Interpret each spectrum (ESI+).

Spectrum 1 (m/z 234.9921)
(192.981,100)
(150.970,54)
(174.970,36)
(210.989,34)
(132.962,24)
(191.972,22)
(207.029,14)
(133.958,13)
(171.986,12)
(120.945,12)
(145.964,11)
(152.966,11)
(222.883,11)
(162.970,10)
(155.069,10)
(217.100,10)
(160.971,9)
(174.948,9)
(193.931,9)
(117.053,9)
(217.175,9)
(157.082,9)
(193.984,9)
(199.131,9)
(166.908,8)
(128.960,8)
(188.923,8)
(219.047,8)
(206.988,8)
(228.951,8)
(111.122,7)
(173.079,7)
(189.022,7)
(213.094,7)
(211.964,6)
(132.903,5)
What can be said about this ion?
Precursor loses C2H2O to 192.981, C2H4O2 to 174.970. tR 1.7 min.

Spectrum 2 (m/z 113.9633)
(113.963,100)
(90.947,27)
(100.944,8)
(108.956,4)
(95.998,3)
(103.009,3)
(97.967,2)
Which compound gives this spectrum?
Likely inorganic or metal-containing ion. tR 1.7 min.

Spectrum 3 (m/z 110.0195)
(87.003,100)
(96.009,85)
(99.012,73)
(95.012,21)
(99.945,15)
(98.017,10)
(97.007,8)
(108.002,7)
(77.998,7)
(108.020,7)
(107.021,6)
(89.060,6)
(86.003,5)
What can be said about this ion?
Probably not a sample metabolite as such: magnesium adduct ion, MgC2H7O2Na+. tR 1.7 min.

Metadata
Mass spectrometer: maXis
Run type: blank
Study: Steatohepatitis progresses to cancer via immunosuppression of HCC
